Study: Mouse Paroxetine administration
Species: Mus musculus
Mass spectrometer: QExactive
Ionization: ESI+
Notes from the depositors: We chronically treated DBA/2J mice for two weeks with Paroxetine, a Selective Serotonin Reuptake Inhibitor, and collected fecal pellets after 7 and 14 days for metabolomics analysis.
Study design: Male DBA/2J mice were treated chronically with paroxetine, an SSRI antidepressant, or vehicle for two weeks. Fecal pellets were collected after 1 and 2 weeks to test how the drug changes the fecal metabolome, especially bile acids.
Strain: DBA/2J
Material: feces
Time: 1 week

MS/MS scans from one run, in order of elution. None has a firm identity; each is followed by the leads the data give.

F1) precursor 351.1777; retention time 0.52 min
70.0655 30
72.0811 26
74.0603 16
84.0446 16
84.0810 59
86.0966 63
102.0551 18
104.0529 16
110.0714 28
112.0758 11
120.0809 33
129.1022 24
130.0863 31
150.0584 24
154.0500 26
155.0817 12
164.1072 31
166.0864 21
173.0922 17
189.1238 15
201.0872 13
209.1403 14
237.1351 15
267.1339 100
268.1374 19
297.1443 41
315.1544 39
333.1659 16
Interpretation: Ion C14H27N2O8+, likely [M+H]+ of C14H26N2O8; structure open. A better scan would help confirm this.
Peaks: 333.1659: C14H25N2O7+ (loss of H2O) | 315.1544: C14H23N2O6+ (loss of 2 H2O) | 297.1443: C14H21N2O5+ (loss of 3 H2O) | 267.1339: C13H19N2O4+ (loss of CH8O4) | 237.1351: C13H19NO3+• | 209.1403: C12H19NO2+• | 201.0872: C8H13N2O4+ | 189.1238: C8H17N2O3+ | 173.0922: C7H13N2O3+ | 166.0864: C9H12NO2+ | 164.1072: C10H14NO+ | 155.0817: C7H11N2O2+ | 154.0500: C7H8NO3+ | 130.0863: C6H12NO2+ | 129.1022: C6H13N2O+ | 120.0809: C8H10N+ | 112.0758: C6H10NO+ | 102.0551: C4H8NO2+ | 86.0966: C5H12N+ | 84.0810: C5H10N+ | 84.0446: C4H6NO+ | 74.0603: C3H8NO+ | 72.0811: C4H10N+ | 70.0655: C4H8N+

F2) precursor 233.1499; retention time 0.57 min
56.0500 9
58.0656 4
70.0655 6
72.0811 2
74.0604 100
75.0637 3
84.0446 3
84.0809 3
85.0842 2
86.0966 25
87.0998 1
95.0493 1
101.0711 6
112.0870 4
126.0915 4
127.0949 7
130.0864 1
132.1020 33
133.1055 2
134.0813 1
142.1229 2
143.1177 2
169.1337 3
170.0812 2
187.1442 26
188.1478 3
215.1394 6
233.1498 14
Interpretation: Ion C10H21N2O4+, likely [M+H]+ of C10H20N2O4; structure open. Class: Carboxylic acids and derivatives.
Peaks: 233.1498: C10H21N2O4+ (precursor) | 215.1394: C10H19N2O3+ (loss of H2O) | 187.1442: C9H19N2O2+ (loss of CH2O2) | 132.1020: C6H14NO2+ | 126.0915: C7H12NO+ | 101.0711: C4H9N2O+ | 86.0966: C5H12N+ | 74.0604: C3H8NO+ | 70.0655: C4H8N+ | 56.0500: C3H6N+
Ranked candidates for C10H20N2O4 [M+H]+: Threonylleucine, CC(C)CC(NC(=O)C(N)C(C)O)C(=O)O (30%) | Thr-Ile, CCC(C)C(NC(=O)C(N)C(C)O)C(=O)O (10%) | other (60%)

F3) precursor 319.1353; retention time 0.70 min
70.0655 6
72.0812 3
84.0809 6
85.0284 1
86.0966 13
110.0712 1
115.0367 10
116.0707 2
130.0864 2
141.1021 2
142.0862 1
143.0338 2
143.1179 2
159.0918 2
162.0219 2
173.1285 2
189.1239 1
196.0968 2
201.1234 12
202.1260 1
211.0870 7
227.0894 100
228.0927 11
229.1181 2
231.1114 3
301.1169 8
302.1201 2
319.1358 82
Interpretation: Low-mass fragments fit 86.0966 C5H12N+, 84.0809 C5H10N+, 70.0655 C4H8N+.

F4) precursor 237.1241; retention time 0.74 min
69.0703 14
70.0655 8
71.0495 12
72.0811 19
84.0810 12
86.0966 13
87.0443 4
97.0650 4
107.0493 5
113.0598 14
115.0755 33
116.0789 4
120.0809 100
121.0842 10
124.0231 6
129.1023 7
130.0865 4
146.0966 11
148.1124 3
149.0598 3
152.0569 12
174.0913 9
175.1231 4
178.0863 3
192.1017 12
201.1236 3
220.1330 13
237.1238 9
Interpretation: Ion C12H17N2O3+, likely [M+H]+ of C12H16N2O3; structure open.
Peaks: 237.1238: C12H17N2O3+ (precursor) | 192.1017: C11H14NO2+ (loss of CH3NO) | 174.0913: C11H12NO+ (loss of CH5NO2) | 146.0966: C10H12N+ (loss of C2H5NO3) | 129.1023: C6H13N2O+ | 120.0809: C8H10N+ | 115.0755: C6H11O2+ | 113.0598: C6H9O2+ | 107.0493: C7H7O+ | 97.0650: C6H9O+ | 86.0966: C5H12N+ | 84.0810: C5H10N+ | 72.0811: C4H10N+ | 71.0495: C4H7O+ | 70.0655: C4H8N+ | 69.0703: C5H9+

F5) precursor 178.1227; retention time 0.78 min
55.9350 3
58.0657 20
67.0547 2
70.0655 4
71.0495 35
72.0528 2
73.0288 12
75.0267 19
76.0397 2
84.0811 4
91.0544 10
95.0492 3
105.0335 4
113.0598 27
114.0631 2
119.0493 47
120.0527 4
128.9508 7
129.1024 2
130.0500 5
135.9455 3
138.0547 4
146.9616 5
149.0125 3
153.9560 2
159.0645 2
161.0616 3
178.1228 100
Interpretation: Ion C11H16NO+, likely [M+H]+ of C11H15NO; structure open.
Peaks: 178.1228: C11H16NO+ (precursor) | 119.0493: C8H7O+ (loss of C3H9N) | 105.0335: C7H5O+ (loss of C4H11N) | 95.0492: C6H7O+ (loss of C5H9N) | 91.0544: C7H7+ (loss of C4H9NO) | 84.0811: C5H10N+ (loss of C6H6O) | 71.0495: C4H7O+ | 70.0655: C4H8N+ | 67.0547: C5H7+ | 58.0657: C3H8N+

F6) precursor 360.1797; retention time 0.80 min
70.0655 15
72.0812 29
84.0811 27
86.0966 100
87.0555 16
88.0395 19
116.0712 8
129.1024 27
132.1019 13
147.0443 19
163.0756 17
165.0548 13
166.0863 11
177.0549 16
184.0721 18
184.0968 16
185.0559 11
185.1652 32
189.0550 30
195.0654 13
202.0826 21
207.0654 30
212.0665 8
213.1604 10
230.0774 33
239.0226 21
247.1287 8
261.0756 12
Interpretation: Low-mass fragments fit 116.0712 C5H10NO2+, 88.0395 C3H6NO2+, 87.0555 C3H7N2O+, 86.0966 C5H12N+, 84.0811 C5H10N+, 72.0812 C4H10N+, 70.0655 C4H8N+. Commonly read as 84.0811 (lysine or pipecolate immonium), 70.0655 (proline immonium), though other structures fit.

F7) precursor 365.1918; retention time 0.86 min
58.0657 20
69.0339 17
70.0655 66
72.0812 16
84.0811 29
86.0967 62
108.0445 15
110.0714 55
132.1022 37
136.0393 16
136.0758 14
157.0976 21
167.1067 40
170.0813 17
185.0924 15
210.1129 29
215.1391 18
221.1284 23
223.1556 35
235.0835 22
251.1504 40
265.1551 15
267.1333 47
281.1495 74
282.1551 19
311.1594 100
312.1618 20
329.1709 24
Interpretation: Ion C15H29N2O8+, likely [M+H]+ of C15H28N2O8; structure open.
Peaks: 329.1709: C15H25N2O6+ (loss of 2 H2O) | 311.1594: C15H23N2O5+ (loss of 3 H2O) | 281.1495: C14H21N2O4+ (loss of CH8O4) | 267.1333: C13H19N2O4+ (loss of C2H10O4) | 265.1551: C14H21N2O3+ | 251.1504: C11H23O6+ | 235.0835: C12H13NO4+• | 223.1556: C13H21NO2+• | 221.1284: C12H17N2O2+ | 215.1391: C10H19N2O3+ | 185.0924: C8H13N2O3+ | 170.0813: C8H12NO3+ | 167.1067: C10H15O2+ | 157.0976: C7H13N2O2+ | 136.0758: C8H10NO+ | 136.0393: C7H6NO2+ | 132.1022: C6H14NO2+ | 108.0445: C6H6NO+ | 86.0967: C5H12N+ | 84.0811: C5H10N+ | 72.0812: C4H10N+ | 70.0655: C4H8N+ | 69.0339: C4H5O+ | 58.0657: C3H8N+

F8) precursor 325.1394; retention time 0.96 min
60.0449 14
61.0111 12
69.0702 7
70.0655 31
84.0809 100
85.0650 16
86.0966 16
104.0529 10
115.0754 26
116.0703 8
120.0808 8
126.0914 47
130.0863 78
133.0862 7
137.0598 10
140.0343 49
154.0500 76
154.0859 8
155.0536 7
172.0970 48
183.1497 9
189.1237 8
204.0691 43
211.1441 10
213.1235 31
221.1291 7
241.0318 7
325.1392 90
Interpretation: Low-mass fragments fit 140.0343 C6H6NO3+, 133.0862 C6H13O3+, 120.0808 C8H10N+, 116.0703 C5H10NO2+, 86.0966 C5H12N+, 85.0650 C5H9O+, 84.0809 C5H10N+, 70.0655 C4H8N+, 69.0702 C5H9+, 60.0449 C2H6NO+. Commonly read as 86.0966 (leucine or isoleucine immonium), 84.0809 (lysine or pipecolate immonium), 70.0655 (proline immonium), though other structures fit. Tentative formulas, best first: C15H21N2O6+ 0.44.

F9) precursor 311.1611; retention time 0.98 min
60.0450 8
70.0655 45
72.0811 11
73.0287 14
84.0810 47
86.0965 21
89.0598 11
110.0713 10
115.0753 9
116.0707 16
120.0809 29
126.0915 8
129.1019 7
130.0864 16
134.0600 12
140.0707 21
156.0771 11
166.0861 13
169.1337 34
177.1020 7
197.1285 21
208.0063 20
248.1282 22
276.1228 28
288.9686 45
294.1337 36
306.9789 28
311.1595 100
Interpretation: Best ion formula, uncertain: C15H23N2O5+. A better scan would help confirm this.
Peaks: 311.1595: C15H23N2O5+ (precursor) | 294.1337: C15H20NO5+ (loss of NH3) | 276.1228: C15H18NO4+ (loss of H2O + NH3) | 248.1282: C14H18NO3+ (loss of CH5NO2) | 197.1285: C10H17N2O2+ | 177.1020: C10H13N2O+ | 169.1337: C9H17N2O+ | 166.0861: C9H12NO2+ | 140.0707: C7H10NO2+ | 134.0600: C8H8NO+ | 130.0864: C6H12NO2+ | 129.1019: C6H13N2O+ | 126.0915: C7H12NO+ | 120.0809: C8H10N+ | 116.0707: C5H10NO2+ | 115.0753: C6H11O2+ | 89.0598: C4H9O2+ | 86.0965: C5H12N+ | 84.0810: C5H10N+ | 73.0287: C3H5O2+ | 72.0811: C4H10N+ | 70.0655: C4H8N+ | 60.0450: C2H6NO+

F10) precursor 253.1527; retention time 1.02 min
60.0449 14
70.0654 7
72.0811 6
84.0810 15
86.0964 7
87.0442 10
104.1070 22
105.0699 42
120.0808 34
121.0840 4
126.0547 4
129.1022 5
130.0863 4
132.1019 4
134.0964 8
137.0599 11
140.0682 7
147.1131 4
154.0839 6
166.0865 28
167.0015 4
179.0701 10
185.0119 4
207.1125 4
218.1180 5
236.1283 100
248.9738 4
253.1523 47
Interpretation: Ion C11H22N2NaO3+, likely [M+Na]+ of C11H22N2O3; structure open.
Peaks: 253.1523: C11H22N2NaO3+ (precursor) | 166.0865: C9H12NO2+ (loss of C2H10NNaO) | 154.0839: C6H13NNaO2+ (loss of C5H9NO) | 140.0682: C5H11NNaO2+ | 137.0599: C8H9O2+ | 134.0964: C9H12N+ | 132.1019: C6H14NO2+ | 129.1022: C6H13N2O+ | 120.0808: C8H10N+ | 105.0699: C8H9+ | 104.1070: C5H14NO+ | 87.0442: C4H7O2+ | 86.0964: C5H12N+ | 84.0810: C5H10N+ | 72.0811: C4H10N+ | 70.0654: C4H8N+ | 60.0449: C2H6NO+

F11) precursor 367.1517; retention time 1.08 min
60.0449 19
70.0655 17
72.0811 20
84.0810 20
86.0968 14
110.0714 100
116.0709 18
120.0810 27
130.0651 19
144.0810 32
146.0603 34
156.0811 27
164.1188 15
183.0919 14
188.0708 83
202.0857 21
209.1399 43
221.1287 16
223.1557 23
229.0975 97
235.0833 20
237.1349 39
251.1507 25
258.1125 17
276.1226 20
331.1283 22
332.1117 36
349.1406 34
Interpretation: Ion C17H23N2O7+, likely [M+H]+ of C17H22N2O7; structure open.
Peaks: 349.1406: C17H21N2O6+ (loss of H2O) | 332.1117: C17H18NO6+ (loss of H2O + NH3) | 331.1283: C17H19N2O5+ (loss of 2 H2O) | 276.1226: C15H18NO4+ (loss of C2H5NO3) | 258.1125: C15H16NO3+ | 237.1349: C13H19NO3+• | 235.0833: C12H13NO4+• | 229.0975: C13H13N2O2+ | 223.1557: C13H21NO2+• | 221.1287: C12H17N2O2+ | 202.0857: C12H12NO2+ | 188.0708: C11H10NO2+ | 183.0919: C12H11N2+ | 164.1188: C11H16O+• | 156.0811: C11H10N+ | 146.0603: C9H8NO+ | 144.0810: C10H10N+ | 130.0651: C9H8N+ | 120.0810: C8H10N+ | 116.0709: C5H10NO2+ | 86.0968: C5H12N+ | 84.0810: C5H10N+ | 72.0811: C4H10N+ | 70.0655: C4H8N+ | 60.0449: C2H6NO+
Ranked candidates for C17H22N2O7 [M+H]+: 1-beta-D-Glucopyranosyl-L-tryptophan, NC(Cc1cn(C2OC(CO)C(O)C(O)C2O)c2ccccc12)C(=O)O (9%) | Tryptophan 2-C-mannoside, NC(Cc1c(C2OC(CO)C(O)C(O)C2O)[nH]c2ccccc12)C(=O)O (6%) | other (85%)

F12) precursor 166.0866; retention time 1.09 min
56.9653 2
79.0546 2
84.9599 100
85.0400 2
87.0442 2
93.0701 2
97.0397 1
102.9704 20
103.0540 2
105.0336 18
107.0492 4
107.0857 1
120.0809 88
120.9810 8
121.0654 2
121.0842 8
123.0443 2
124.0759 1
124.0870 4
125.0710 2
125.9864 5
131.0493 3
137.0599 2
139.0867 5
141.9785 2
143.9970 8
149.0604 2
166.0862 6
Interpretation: Ion formula C9H12NO2+; adduct and structure open. May be an in-source fragment. Much of the strong signal is not assigned to this ion.

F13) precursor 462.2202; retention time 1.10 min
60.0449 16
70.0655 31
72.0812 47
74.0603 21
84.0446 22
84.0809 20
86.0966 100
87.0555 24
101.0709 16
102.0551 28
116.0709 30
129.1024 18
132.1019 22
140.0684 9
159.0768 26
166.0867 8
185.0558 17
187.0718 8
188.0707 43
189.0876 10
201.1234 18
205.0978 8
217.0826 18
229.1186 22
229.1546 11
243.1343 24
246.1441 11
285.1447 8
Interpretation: Low-mass fragments fit 116.0709 C5H10NO2+, 102.0551 C4H8NO2+, 101.0709 C4H9N2O+, 87.0555 C3H7N2O+, 86.0966 C5H12N+, 84.0809 C5H10N+, 84.0446 C4H6NO+, 74.0603 C3H8NO+, 72.0812 C4H10N+, 70.0655 C4H8N+, 60.0449 C2H6NO+. Commonly read as 86.0966 (leucine or isoleucine immonium), 84.0809 (lysine or pipecolate immonium), 84.0446 (glutamate or glutamine fragment), though other structures fit.

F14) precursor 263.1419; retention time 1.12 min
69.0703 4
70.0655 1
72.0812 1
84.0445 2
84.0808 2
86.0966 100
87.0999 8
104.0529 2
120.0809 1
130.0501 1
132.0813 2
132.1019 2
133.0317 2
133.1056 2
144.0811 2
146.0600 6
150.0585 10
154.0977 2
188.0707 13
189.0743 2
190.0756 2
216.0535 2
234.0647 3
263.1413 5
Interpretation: Best ion formula, uncertain: C11H23N2O3S+. The call may need more than this one scan.
Peaks: 263.1413: C11H23N2O3S+ (precursor) | 150.0585: C5H12NO2S+ | 86.0966: C5H12N+ | 69.0703: C5H9+
Ranked candidates for C11H22N2O3S [M+H]+: Leu-met, CSCCC(NC(=O)C(N)CC(C)C)C(=O)O (9%) | H-Ile-Met-OH, CCC(C)C(N)C(=O)NC(CCSC)C(=O)O (3%) | other (88%)

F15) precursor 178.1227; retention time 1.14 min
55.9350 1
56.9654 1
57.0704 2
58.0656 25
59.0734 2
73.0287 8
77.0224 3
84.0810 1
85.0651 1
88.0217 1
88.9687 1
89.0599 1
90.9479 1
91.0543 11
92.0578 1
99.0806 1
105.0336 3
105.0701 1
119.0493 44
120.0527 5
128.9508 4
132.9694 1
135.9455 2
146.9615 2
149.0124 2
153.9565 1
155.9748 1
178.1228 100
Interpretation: Tentatively trimethyl(phenacyl)azanium, C[N+](C)(C)CC(=O)c1ccccc1 (C11H16NO, [M]+).
Peaks: 178.1228: C11H16NO+ (precursor) | 119.0493: C8H7O+ (loss of C3H9N) | 105.0336: C7H5O+ (loss of C4H11N) | 91.0543: C7H7+ (loss of C4H9NO) | 58.0656: C3H8N+ | 57.0704: C4H9+
Ranked candidates for C11H16NO [M]+: trimethyl(phenacyl)azanium, C[N+](C)(C)CC(=O)c1ccccc1 (55%) | other (45%)
